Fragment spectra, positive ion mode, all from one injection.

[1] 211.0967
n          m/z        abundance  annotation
1          211.093    133
2          209.085    80
3          197.017    92
4          195.110    73
5          193.153    42
6          193.124    131
7          169.121    38
8          165.129    79
9          150.058    109
10         149.061    999        C9H9O2+
11         111.107    98
12         107.972    29
13         106.092    47
14         105.906    74
15         105.035    369
16         104.993    45
17         99.044     186        C5H7O2+
18         93.070     107        C7H9+
Assignment: Likely formula C11H14O4 ([M+H]+, ion C11H15O4+). This scan alone may not settle the call. (p = 0.82). RT = 4.4 min.
Candidates for C11H14O4 [M+H]+, with the chance of each: 2-(2-Hydroxyethoxy)ethyl benzoate, O=C(OCCOCCO)c1ccccc1, p=22%; 2-(methoxymethoxy)ethyl benzoate, COCOCCOC(=O)c1ccccc1, p=4%; something else, p=74%

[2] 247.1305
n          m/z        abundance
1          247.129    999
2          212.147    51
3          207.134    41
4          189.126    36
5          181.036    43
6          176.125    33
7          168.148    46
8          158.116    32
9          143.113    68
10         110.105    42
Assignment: Best ion formula, uncertain: C13H20NaO3+. This ion alone may not settle the call. RT = 4.4 min

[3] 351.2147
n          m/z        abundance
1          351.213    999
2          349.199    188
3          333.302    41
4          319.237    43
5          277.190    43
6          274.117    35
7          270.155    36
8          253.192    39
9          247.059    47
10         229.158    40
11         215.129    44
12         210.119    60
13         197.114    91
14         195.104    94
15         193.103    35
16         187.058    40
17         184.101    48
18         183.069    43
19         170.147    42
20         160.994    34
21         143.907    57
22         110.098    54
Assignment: Best ion formula, uncertain: C18H32NaO5+. This ion alone may not settle the call. RT = 4.4 min

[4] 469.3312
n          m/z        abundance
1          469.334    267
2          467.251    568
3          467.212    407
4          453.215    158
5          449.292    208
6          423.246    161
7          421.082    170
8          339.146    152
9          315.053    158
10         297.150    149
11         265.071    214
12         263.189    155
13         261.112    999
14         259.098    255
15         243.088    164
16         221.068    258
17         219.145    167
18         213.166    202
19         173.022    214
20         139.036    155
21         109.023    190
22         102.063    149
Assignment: Best ion formula, uncertain: C30H45O4+. This scan alone may not settle the call. Much of the strong signal is not assigned to this ion. RT = 4.4 min

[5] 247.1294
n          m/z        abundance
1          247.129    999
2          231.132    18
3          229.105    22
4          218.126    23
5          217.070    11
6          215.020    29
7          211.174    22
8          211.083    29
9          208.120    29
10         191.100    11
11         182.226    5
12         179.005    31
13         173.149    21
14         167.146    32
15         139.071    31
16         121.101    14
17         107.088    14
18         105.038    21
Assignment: Best ion formula, uncertain: C13H20NaO3+. This ion alone may not settle the call. RT = 4.4 min

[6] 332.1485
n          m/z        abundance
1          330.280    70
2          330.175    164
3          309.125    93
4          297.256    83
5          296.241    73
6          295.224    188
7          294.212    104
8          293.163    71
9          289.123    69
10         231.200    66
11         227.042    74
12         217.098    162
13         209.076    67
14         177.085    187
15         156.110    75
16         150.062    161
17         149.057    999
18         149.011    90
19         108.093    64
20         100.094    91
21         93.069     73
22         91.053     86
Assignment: Best ion formula, uncertain: C18H22NO5+. This scan alone may not settle the call. Much of the strong signal is not assigned to this ion. RT = 4.4 min

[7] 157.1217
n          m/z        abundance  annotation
1          157.121    452        C9H17O2+ precursor
2          140.115    195
3          140.055    26
4          139.113    999        C9H15O+
5          139.039    23
6          122.101    39
7          121.098    261
8          117.091    31
9          111.118    109        C8H15+
10         110.102    58
11         110.083    30
12         109.106    30
13         105.037    30
14         101.060    80         C5H9O2+
15         101.042    37
16         97.103     133        C7H13+
17         97.068     64
18         95.082     115
19         93.068     105        C7H9+
20         91.052     42
21         81.066     28
22         81.055     33
Assignment: Likely formula C9H16O2 ([M+H]+, ion C9H17O2+). This scan alone may not settle the call. (p = 0.74). RT = 4.5 min.
Candidates for C9H16O2 [M+H]+, with the chance of each: Delta-nonalactone, CCCCC1CCCC(=O)O1, p=13%; something else, p=87%

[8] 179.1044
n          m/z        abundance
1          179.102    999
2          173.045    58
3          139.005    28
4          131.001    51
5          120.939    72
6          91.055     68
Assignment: Ion formula C9H16NaO2+; adduct and structure open. This ion alone may not settle the call. RT = 4.5 min

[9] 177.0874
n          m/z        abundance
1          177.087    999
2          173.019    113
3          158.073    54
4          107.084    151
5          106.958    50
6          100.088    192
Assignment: Likely formula C9H14O2 ([M+Na]+, ion C9H14NaO2+). This ion alone may not settle the call. (p = 0.86). RT = 4.5 min

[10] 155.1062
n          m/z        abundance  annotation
1          155.107    999        C9H15O2+ precursor
2          153.037    36
3          149.994    30
4          140.936    43
5          139.104    44
6          138.102    61
7          137.136    36
8          137.090    169
9          137.068    56
10         119.073    53
11         110.107    160
12         109.100    914        C8H13+
13         109.052    55
14         99.042     59
15         95.085     50         C7H11+
16         95.046     55
17         87.075     39
18         87.047     48
19         79.050     51
Assignment: Likely formula C9H14O2 ([M+H]+, ion C9H15O2+). This scan alone may not settle the call. (p = 0.92). RT = 4.6 min.
Candidates for C9H14O2 [M+H]+, with the chance of each: 2-nonen-4-olide, CCCCCC1C=CC(=O)O1, p=39%; 2-butan-2-yl-2,3-dihydropyran-6-one, CCC(C)C1CC=CC(=O)O1, p=5%; 2-butyl-3-methyl-2H-furan-5-one, CCCCC1OC(=O)C=C1C, p=3%; something else, p=53%

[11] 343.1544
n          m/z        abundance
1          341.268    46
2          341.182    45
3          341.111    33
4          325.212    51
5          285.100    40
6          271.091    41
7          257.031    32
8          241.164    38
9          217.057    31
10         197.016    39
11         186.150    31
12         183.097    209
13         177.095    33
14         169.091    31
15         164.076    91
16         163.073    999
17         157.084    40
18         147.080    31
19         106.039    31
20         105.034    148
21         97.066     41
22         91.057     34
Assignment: Best ion formula, uncertain: C20H23O5+. Much of the strong signal is not assigned to this ion. RT = 4.6 min

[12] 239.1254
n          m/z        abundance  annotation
1          239.122    174
2          235.001    24
3          233.076    41
4          227.127    62
5          222.157    29
6          221.160    27
7          221.143    32
8          193.156    31
9          185.124    24
10         164.078    129
11         163.076    999        C10H11O2+
12         153.089    29
13         133.107    43
14         123.109    39
15         121.063    32
16         119.078    37
17         117.090    93         C6H13O2+
18         109.103    26
19         106.039    44
20         105.023    124
21         99.075     107
22         86.061     36
Assignment: Likely formula C13H18O4 ([M+H]+, ion C13H19O4+). Likely class: Benzene and substituted derivatives. This scan alone may not settle the call. (p = 0.92). RT = 4.6 min.
Candidates for C13H18O4 [M+H]+, with the chance of each: 1-(2-hydroxypropoxy)propan-2-yl benzoate, CC(O)COCC(C)OC(=O)c1ccccc1, p=30%; 3-(3-hydroxypropoxy)propyl benzoate, O=C(OCCCOCCCO)c1ccccc1, p=11%; 2-(2-hydroxypropoxy)propyl benzoate, CC(O)COC(C)COC(=O)c1ccccc1, p=5%; 1-(1-hydroxypropan-2-yloxy)propan-2-yl benzoate, CC(CO)OCC(C)OC(=O)c1ccccc1, p=5%; 2-(1-hydroxypropan-2-yloxy)propyl benzoate, CC(CO)OC(C)COC(=O)c1ccccc1, p=3%; something else, p=46%

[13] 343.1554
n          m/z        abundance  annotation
1          341.158    33
2          341.104    31
3          340.851    37
4          328.206    27
5          327.218    27
6          326.192    32
7          325.203    46
8          301.076    27
9          280.098    25
10         245.113    26
11         240.231    113
12         205.075    32
13         193.080    31
14         183.097    70
15         164.075    94
16         163.076    999        C10H11O2+
17         162.063    37
18         144.106    31
19         133.108    32
20         119.080    28
21         105.035    132
22         100.982    32
Assignment: Likely Di(propylene glycol) dibenzoate, CC(COCC(C)OC(=O)c1ccccc1)OC(=O)c1ccccc1 (C20H22O5, [M+H]+). This scan alone may not settle the call. (p = 0.73). RT = 4.6 min.
Candidates for C20H22O5 [M+H]+, with the chance of each: Di(propylene glycol) dibenzoate, CC(COCC(C)OC(=O)c1ccccc1)OC(=O)c1ccccc1, p=73%; 2-(2-benzoyloxypropoxy)propyl benzoate, CC(COC(=O)c1ccccc1)OCC(C)OC(=O)c1ccccc1, p=3%; something else, p=24%

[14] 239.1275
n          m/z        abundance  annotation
1          224.083    50
2          222.120    57
3          221.148    99
4          207.062    66
5          205.203    46
6          203.144    46
7          181.118    89
8          164.079    296
9          163.076    999        C10H11O2+
10         163.044    121
11         163.017    56
12         153.087    51
13         149.106    44
14         145.120    70
15         126.127    51
16         123.081    63         C8H11O+
17         118.102    68
18         117.092    265        C6H13O2+
19         105.035    280        C7H5O+
20         99.033     85
21         91.053     72         C7H7+
22         91.035     78
Assignment: Likely formula C13H18O4 ([M+H]+, ion C13H19O4+). Likely class: Benzene and substituted derivatives. (p = 0.81). RT = 4.6 min.
Candidates for C13H18O4 [M+H]+, with the chance of each: 1-(2-hydroxypropoxy)propan-2-yl benzoate, CC(O)COCC(C)OC(=O)c1ccccc1, p=29%; 1-(1-hydroxypropan-2-yloxy)propan-2-yl benzoate, CC(CO)OCC(C)OC(=O)c1ccccc1, p=7%; something else, p=64%

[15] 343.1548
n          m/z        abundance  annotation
1          323.194    51
2          309.167    31
3          285.164    36
4          279.139    40
5          263.151    34
6          242.037    35
7          233.072    33
8          217.038    40
9          209.115    45         C12H17O3+
10         199.061    72         C9H11O5+
11         193.093    32
12         185.075    48
13         184.078    39
14         183.096    118
15         181.054    31
16         171.142    34
17         169.073    31
18         164.075    143
19         163.076    999        C10H11O2+
20         163.041    68         C9H7O3+
21         130.074    35
22         105.030    202
Assignment: Tentatively Di(propylene glycol) dibenzoate, CC(COCC(C)OC(=O)c1ccccc1)OC(=O)c1ccccc1 or a related isomer (C20H22O5, [M+H]+). (p = 0.57). RT = 4.6 min.
Candidates for C20H22O5 [M+H]+, with the chance of each: Di(propylene glycol) dibenzoate, CC(COCC(C)OC(=O)c1ccccc1)OC(=O)c1ccccc1, p=43%; 2-(2-benzoyloxypropoxy)propyl benzoate, CC(COC(=O)c1ccccc1)OCC(C)OC(=O)c1ccccc1, p=9%; 3-(3-benzoyloxypropoxy)propyl benzoate, O=C(OCCCOCCCOC(=O)c1ccccc1)c1ccccc1, p=5%; something else, p=43%

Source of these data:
Source given for the study: environmental samples
Instrument: maXis
Setting: temperate forest facility
Method: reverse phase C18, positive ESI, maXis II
Treatment: cadaver decomposition
Material: soil swab near human cadaver
Project: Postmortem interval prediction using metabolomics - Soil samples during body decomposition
